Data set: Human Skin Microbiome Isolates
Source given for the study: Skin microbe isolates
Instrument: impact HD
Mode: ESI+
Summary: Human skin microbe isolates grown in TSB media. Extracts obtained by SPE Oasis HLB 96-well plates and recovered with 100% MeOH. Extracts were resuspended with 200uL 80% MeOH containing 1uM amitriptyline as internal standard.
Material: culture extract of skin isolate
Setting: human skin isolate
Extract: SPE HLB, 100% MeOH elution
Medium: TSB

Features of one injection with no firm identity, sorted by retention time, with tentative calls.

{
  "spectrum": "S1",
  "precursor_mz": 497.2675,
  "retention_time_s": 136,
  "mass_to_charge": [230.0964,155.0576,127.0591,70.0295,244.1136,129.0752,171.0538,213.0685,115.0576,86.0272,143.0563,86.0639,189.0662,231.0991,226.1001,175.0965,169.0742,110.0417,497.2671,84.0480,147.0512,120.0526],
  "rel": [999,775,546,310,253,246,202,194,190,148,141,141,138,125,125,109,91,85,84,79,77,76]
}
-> Unassigned.

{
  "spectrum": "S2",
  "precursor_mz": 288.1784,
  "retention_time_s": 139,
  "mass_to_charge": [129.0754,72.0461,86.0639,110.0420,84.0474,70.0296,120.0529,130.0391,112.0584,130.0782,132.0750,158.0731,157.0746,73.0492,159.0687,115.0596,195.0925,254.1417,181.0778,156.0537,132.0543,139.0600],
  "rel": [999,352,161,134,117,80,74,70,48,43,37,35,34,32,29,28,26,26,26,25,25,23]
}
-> Reads as magnesium adduct ion (MgC13H28O5+).

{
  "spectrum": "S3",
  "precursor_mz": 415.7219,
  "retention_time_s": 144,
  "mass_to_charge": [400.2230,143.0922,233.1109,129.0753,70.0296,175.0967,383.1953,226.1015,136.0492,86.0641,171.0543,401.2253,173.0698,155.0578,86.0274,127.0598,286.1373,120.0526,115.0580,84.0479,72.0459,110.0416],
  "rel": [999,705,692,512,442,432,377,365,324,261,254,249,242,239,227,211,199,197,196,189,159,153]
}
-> Fragments with one fitting formula: 143.0922 C5H11N4O+.

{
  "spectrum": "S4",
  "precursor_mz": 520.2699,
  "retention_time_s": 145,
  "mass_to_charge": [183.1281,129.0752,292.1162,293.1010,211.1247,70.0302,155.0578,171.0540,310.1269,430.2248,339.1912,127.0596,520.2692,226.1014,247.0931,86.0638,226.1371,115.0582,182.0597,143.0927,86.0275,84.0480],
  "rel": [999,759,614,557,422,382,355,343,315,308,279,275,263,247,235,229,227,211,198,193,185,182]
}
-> Fragments with one fitting formula: 143.0927 C5H11N4O+.

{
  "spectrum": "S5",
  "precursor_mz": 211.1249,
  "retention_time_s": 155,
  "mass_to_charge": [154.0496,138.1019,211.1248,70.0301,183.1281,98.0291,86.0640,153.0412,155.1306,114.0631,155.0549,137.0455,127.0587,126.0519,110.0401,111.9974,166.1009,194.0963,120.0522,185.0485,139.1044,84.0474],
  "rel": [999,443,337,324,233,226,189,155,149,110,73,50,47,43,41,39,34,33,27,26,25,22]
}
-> No confident match or formula.

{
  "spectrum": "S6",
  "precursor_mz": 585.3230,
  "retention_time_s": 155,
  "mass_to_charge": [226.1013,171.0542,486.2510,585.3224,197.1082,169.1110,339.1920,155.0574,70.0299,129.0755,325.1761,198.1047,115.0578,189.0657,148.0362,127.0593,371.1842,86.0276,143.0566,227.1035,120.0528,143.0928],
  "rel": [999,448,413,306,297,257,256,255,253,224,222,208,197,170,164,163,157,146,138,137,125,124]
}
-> Fragments with one fitting formula: 143.0928 C5H11N4O+.

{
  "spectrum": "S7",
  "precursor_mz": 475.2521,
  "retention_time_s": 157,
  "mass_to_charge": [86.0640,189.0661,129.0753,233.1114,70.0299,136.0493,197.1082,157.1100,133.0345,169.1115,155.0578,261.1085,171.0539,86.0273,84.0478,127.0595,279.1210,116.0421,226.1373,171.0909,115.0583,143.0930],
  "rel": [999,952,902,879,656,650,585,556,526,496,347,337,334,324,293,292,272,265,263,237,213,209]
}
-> Fragments with one fitting formula: 143.0930 C5H11N4O+.

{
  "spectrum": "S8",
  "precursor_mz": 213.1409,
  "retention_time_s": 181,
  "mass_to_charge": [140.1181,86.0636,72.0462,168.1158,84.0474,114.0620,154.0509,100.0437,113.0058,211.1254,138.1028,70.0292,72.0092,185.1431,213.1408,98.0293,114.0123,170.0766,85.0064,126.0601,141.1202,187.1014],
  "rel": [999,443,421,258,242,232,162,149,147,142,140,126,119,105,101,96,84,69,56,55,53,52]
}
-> Not annotated.

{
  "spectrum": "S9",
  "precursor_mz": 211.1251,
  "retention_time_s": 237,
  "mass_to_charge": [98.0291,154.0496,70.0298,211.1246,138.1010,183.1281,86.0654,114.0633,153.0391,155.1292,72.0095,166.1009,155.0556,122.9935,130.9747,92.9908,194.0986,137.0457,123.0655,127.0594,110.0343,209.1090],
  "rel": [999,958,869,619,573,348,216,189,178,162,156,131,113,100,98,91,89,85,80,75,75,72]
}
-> No confident match or formula.

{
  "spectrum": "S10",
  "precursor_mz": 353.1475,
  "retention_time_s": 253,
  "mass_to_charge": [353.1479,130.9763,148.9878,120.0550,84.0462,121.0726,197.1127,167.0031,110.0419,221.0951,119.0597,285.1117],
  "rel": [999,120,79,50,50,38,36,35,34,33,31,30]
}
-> Best ion formula, uncertain: C18H22N2NaO4+. This scan alone may not settle the call.

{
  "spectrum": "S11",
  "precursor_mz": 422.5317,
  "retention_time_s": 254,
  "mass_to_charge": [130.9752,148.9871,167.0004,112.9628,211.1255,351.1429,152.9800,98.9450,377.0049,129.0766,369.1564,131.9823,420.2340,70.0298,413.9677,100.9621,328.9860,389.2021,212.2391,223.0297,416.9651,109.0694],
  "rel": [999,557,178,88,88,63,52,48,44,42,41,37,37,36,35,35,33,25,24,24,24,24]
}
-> Likely inorganic or metal-containing ion.

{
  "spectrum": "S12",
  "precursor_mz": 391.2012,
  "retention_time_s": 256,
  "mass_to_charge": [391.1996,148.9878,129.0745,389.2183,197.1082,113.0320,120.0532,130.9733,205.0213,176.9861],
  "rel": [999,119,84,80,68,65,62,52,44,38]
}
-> Likely metal adduct ion.

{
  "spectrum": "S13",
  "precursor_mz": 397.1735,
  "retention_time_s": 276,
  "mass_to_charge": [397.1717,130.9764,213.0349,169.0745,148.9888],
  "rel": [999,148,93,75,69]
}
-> Best ion formula, uncertain: C20H26N2NaO5+. This scan alone may not settle the call.

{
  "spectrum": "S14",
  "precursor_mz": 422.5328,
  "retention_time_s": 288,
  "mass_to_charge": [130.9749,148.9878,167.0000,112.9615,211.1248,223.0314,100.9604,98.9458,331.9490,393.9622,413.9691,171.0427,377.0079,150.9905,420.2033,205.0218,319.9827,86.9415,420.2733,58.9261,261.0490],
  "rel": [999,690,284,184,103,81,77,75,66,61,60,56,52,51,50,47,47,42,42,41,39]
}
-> Likely inorganic or metal-containing ion.

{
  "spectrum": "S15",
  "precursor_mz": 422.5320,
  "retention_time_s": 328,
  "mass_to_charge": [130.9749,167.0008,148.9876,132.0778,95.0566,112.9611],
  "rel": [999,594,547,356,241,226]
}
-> Likely inorganic or metal-containing ion.
